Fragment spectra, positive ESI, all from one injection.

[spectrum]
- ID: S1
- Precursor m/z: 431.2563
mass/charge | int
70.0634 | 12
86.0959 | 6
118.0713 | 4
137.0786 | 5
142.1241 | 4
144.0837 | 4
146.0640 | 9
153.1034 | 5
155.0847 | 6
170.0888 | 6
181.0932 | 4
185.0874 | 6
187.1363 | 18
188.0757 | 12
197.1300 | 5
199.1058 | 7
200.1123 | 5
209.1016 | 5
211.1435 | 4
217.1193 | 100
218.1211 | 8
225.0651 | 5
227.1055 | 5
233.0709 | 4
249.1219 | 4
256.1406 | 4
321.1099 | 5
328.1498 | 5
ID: Ion formula probably C24H35N2O5+. A better scan would help confirm this. Estimated probability 0.76. RT 1.8 min.
Peak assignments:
- m/z 249.1219 C13H17N2O3+
- m/z 227.1055 C15H15O2+
- m/z 225.0651 C13H9N2O2+
- m/z 217.1193 C9H17N2O4+
- m/z 211.1435 C11H19N2O2+
- m/z 199.1058 C9H15N2O3+
- m/z 197.1300 C10H17N2O2+
- m/z 155.0847 C12H11+
- m/z 153.1034 C8H13N2O+
- m/z 142.1241 C8H16NO+
- m/z 86.0959 C5H12N+
- m/z 70.0634 C4H8N+

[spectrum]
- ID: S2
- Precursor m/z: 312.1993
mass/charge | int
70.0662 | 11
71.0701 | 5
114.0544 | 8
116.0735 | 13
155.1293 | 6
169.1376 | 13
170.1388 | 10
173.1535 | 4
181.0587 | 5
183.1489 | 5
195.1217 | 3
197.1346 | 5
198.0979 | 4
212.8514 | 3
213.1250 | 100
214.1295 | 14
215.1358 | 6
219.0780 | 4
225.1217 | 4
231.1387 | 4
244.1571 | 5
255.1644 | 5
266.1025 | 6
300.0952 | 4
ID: Ion formula probably C20H26NO2+. A better scan would help confirm this. Estimated probability 0.67. RT 1.9 min.
Peak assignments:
- m/z 213.1250 C15H17O+ (C5H9NO lost)
- m/z 197.1346 C15H17+
- m/z 173.1535 C10H21O2+
- m/z 114.0544 C5H8NO2+
- m/z 70.0662 C4H8N+

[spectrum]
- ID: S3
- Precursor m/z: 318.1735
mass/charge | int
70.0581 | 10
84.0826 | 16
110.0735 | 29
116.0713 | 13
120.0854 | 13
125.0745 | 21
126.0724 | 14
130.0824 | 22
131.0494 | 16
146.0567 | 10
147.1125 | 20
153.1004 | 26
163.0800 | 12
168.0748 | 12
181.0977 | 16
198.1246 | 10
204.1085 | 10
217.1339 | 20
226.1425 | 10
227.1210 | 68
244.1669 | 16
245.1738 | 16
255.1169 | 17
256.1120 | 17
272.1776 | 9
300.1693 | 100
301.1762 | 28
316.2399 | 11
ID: Ion formula probably C18H24NO4+. A better scan would help confirm this. Some main peaks are unassigned, so the spectrum may be mixed. RT 2.1 min.

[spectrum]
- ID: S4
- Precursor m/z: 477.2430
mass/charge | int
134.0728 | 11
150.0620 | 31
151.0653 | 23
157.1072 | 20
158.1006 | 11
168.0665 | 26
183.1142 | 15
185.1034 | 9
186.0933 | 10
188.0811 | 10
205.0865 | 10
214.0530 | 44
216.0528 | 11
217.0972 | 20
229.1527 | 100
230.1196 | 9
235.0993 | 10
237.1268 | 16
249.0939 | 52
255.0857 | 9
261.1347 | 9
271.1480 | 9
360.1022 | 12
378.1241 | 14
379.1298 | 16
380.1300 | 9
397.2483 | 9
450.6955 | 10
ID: Ion C20H37N4O7S+, likely [M+H]+ of C20H36N4O7S; structure open. A better scan would help confirm this. Estimated probability 0.70. RT 2.1 min.
Peak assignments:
- m/z 379.1298 C13H23N4O7S+ (C7H14 lost)
- m/z 229.1527 C11H21N2O3+
- m/z 217.0972 C12H13N2O2+
- m/z 214.0530 C9H12NO3S+
- m/z 205.0865 C12H13O3+
- m/z 188.0811 C10H10N3O+
- m/z 185.1034 C7H13N4O2+
- m/z 183.1142 C9H15N2O2+
- m/z 168.0665 C8H10NO3+
- m/z 158.1006 C8H16NS+
- m/z 157.1072 C6H13N4O+

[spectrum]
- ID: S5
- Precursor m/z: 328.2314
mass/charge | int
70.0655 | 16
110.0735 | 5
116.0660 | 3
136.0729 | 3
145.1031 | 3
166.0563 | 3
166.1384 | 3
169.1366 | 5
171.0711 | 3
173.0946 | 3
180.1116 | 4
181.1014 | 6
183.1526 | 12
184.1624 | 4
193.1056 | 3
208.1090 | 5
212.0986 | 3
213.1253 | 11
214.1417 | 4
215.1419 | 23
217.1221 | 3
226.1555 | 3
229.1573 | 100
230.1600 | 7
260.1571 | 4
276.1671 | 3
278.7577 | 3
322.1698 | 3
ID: Ion formula probably C14H34NO7+. The call may need more than this one scan. Some main peaks are unassigned, so the spectrum may be mixed. RT 2.2 min.

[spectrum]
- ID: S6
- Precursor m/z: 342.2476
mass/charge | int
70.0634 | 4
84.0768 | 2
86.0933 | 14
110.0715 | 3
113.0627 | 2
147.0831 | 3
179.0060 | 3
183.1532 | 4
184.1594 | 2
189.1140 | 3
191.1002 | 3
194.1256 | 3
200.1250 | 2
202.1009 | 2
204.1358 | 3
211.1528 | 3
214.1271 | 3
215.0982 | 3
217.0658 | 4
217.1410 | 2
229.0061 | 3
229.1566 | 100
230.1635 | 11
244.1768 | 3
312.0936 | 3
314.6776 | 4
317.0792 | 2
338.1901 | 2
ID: Ion formula probably C22H32NO2+. A better scan would help confirm this. Estimated probability 0.70. RT 2.4 min.
Peak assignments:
- m/z 229.1566 C16H21O+
- m/z 70.0634 C4H8N+

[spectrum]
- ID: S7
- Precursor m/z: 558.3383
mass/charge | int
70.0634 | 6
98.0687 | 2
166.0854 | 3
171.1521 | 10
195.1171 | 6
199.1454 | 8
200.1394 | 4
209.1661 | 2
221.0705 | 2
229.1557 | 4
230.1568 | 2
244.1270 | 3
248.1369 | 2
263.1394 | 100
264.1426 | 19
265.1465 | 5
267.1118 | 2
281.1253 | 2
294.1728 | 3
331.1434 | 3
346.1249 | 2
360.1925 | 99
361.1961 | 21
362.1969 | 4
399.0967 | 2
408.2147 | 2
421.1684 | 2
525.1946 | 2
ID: Ion formula probably C28H44N7O5+. This ion alone may not settle the call. Estimated probability 0.63. RT 2.8 min.
Peak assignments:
- m/z 360.1925 C19H26N3O4+
- m/z 263.1394 C14H19N2O3+
- m/z 199.1454 C10H19N2O2+
- m/z 195.1171 C15H15+
- m/z 70.0634 C4H8N+

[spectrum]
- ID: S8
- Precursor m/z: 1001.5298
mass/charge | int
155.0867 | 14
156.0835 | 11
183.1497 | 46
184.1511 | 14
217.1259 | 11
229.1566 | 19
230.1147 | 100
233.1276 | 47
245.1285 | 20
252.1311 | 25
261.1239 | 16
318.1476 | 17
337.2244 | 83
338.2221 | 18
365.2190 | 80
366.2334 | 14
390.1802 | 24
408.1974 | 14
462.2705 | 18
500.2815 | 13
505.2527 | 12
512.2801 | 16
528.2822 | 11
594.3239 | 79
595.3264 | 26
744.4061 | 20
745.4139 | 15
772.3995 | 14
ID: Ion formula probably C47H73N10O14+. The call may need more than this one scan. Estimated probability 0.53. RT 2.9 min.
Structure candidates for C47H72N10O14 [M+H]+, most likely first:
- CC(C)CC(NC(=O)C(NC(=O)C1CCCN1C(=O)C(CCC(=O)O)NC(=O)C(CCC(N)=O)NC(=O)C(N)Cc1ccc(O)cc1)C(C)C)C(=O)NCC(=O)N1CCCC1C(=O)NC(C(=O)O)C(C)C 0.19
- not listed 0.81
Peak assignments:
- m/z 183.1497 C10H19N2O+
- m/z 155.0867 C12H11+

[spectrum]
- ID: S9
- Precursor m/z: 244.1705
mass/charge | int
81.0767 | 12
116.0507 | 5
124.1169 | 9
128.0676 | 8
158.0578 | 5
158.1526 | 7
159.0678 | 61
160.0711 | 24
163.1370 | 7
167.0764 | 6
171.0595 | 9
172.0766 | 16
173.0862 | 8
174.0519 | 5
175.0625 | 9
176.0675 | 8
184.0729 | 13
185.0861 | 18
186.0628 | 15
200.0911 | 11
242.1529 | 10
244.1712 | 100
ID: Ion C16H22NO+, likely [M+H]+ of C16H21NO; structure open. RT 3.6 min.

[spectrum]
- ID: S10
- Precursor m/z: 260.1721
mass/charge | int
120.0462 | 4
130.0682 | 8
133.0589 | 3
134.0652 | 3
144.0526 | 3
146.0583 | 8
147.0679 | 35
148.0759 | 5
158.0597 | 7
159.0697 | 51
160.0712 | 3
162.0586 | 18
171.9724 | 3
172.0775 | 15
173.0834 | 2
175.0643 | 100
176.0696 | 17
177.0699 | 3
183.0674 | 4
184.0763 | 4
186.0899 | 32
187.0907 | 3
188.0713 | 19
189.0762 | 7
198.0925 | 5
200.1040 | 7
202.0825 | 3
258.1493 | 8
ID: Probably not a sample metabolite as such: calcium adduct ion, CaC15H26N+. Estimated probability 0.82. RT 3.7 min.

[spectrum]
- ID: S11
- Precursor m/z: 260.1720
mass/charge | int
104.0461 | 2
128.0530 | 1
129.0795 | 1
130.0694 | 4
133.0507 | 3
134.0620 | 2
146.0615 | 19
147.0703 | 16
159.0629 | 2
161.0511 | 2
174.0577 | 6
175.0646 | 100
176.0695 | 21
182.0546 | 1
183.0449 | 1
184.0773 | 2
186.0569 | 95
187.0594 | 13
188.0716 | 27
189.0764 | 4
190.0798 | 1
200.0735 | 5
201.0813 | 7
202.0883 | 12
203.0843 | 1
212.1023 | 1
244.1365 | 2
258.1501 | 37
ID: Probably not a sample metabolite as such: calcium adduct ion, CaC15H26N+. A better scan would help confirm this. Estimated probability 0.62. RT 4.4 min.

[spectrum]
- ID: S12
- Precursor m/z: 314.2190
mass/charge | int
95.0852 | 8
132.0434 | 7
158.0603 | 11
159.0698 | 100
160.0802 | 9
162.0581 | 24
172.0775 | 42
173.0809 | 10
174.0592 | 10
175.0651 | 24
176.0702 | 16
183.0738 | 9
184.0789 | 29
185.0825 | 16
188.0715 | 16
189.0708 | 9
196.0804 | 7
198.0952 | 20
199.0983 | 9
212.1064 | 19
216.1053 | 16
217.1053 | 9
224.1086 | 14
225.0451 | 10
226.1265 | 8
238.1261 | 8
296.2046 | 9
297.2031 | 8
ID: Probably not a sample metabolite as such: calcium adduct ion, CaC17H33NNa+. Estimated probability 0.66. RT 4.6 min.

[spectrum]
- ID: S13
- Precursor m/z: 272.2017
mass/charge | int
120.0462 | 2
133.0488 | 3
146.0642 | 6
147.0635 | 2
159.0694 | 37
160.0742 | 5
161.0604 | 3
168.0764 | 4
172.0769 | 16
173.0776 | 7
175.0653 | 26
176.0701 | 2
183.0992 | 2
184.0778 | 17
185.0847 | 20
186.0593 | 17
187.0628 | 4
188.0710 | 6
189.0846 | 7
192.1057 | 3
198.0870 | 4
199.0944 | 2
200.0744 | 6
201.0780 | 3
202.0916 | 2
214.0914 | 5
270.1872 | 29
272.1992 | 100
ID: Ion C18H26NO+, likely [M+H]+ of C18H25NO; structure open. RT 4.6 min.

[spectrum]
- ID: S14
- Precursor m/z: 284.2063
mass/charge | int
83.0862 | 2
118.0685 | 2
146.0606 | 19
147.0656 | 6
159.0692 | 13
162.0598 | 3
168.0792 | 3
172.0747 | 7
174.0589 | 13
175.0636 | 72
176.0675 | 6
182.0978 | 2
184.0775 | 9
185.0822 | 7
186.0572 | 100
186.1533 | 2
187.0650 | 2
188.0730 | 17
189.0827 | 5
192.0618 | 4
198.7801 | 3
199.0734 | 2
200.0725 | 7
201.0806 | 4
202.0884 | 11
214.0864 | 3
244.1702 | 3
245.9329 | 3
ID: Probably not a sample metabolite as such: calcium adduct ion, CaC15H32O2+. A better scan would help confirm this. Estimated probability 0.76. RT 4.7 min.

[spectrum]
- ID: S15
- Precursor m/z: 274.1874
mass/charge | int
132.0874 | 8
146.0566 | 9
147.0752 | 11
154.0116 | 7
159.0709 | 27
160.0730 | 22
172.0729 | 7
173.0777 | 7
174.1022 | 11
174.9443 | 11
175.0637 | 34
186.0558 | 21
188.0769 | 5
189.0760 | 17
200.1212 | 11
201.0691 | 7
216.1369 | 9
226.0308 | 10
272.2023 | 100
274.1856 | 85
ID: Probably not a sample metabolite as such: calcium adduct ion, CaC16H28N+. A better scan would help confirm this. Estimated probability 0.65. RT 4.7 min.

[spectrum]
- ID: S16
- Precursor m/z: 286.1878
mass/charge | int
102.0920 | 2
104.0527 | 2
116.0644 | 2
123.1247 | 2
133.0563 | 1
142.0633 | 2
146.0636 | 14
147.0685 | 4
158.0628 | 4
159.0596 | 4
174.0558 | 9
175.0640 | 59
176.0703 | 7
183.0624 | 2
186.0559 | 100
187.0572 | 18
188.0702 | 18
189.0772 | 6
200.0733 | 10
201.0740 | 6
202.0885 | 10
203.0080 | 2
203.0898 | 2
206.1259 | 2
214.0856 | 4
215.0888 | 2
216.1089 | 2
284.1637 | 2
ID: Probably not a sample metabolite as such: calcium adduct ion, CaC17H28N+. A better scan would help confirm this. Estimated probability 0.60. RT 5.1 min.

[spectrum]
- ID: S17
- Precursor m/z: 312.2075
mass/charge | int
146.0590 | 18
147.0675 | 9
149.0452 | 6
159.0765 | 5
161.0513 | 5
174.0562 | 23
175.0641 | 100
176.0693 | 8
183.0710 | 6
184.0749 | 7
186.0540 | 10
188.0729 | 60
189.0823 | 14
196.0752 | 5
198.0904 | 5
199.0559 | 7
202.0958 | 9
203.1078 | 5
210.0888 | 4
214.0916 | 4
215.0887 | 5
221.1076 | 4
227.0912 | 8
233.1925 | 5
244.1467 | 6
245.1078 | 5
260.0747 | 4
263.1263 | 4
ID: Probably not a sample metabolite as such: calcium adduct ion, CaC13H33N2O2Na+. Estimated probability 0.59. RT 5.1 min.

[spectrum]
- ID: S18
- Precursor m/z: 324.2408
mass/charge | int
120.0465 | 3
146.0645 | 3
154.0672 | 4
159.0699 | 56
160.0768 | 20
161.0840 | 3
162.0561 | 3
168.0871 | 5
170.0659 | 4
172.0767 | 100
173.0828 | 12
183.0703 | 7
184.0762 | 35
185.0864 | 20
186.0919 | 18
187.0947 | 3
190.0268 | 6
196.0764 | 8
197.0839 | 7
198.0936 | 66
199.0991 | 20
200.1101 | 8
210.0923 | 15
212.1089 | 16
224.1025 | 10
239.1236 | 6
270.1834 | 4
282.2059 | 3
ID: Probably not a sample metabolite as such: calcium adduct ion, CaC17H36N2O+. Estimated probability 0.70. RT 5.3 min.

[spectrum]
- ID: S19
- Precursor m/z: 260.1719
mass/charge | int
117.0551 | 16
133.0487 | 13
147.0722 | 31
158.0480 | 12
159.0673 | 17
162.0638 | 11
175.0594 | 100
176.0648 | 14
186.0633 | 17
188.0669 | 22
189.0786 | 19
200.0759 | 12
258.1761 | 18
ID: Probably not a sample metabolite as such: calcium adduct ion, CaC15H26N+. A better scan would help confirm this. Estimated probability 0.63. RT 6.7 min.

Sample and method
Source: Pseudomonas aeruginosa
MS platform: microTOF LC
Sample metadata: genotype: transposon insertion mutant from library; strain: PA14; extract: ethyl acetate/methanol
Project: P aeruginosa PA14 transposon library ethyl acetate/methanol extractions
Keywords: proteomics
